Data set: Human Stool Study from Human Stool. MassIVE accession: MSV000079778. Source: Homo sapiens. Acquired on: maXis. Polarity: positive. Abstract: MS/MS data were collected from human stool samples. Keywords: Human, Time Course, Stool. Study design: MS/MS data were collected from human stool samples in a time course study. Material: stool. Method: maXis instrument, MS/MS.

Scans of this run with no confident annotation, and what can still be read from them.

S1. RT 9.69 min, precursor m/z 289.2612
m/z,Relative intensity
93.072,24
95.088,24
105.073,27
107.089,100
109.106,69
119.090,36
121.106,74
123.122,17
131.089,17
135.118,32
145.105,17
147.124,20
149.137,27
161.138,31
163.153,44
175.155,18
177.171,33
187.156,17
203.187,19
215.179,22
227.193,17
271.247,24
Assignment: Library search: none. No confident formula. By mass alone: 147.124 C5H15N4O+.

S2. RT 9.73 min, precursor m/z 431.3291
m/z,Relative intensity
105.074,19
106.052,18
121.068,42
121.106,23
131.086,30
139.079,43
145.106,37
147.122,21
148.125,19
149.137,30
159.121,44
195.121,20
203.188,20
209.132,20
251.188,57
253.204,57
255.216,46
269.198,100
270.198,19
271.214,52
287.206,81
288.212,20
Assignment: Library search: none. Ranked ion formulas (unconfirmed): C23H47N2O3S+ (score 0.08, explains 76%).

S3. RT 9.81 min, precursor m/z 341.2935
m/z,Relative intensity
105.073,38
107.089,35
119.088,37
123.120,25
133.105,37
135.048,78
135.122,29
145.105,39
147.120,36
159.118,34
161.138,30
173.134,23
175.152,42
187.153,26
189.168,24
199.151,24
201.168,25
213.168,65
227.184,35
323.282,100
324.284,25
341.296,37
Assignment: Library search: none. No confident formula. Precursor loses H2O to 323.282.

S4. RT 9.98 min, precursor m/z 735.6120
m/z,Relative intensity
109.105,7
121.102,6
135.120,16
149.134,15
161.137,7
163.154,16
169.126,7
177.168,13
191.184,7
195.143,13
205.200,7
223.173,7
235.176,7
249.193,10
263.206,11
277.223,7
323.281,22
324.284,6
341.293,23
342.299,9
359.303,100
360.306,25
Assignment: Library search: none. No confident formula. By mass alone: 163.154 C6H19N4O+, 121.102 C9H13+.

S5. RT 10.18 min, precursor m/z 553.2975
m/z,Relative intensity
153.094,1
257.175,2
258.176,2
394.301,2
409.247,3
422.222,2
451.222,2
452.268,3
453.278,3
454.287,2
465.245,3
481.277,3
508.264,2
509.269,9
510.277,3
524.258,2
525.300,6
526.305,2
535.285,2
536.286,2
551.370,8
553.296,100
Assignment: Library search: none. No confident formula. Precursor loses H2O to 535.285, CO to 525.300.

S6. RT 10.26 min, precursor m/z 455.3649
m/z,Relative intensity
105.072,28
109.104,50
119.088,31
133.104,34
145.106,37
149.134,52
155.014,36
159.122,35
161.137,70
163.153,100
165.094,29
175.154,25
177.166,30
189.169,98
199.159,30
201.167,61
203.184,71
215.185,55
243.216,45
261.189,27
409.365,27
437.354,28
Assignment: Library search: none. No confident formula. Precursor loses H2O to 437.354. By mass alone: 163.153 C6H19N4O+, 149.134 C11H17+.

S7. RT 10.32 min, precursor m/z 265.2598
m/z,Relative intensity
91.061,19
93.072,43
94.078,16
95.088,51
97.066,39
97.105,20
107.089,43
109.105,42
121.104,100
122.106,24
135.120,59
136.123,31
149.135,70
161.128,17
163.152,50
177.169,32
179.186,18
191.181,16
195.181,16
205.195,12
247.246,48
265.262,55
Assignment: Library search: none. No confident formula.

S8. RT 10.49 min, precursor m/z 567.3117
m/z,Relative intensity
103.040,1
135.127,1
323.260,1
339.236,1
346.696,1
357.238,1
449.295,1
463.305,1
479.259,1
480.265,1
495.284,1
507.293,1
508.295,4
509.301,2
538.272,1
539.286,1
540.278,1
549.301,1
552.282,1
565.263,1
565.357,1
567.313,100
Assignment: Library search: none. Ranked ion formulas (unconfirmed): C25H47N2O12+ (score 0.22, explains 73%). Precursor loses H2O to 549.301, C2H4O2 to 507.293.
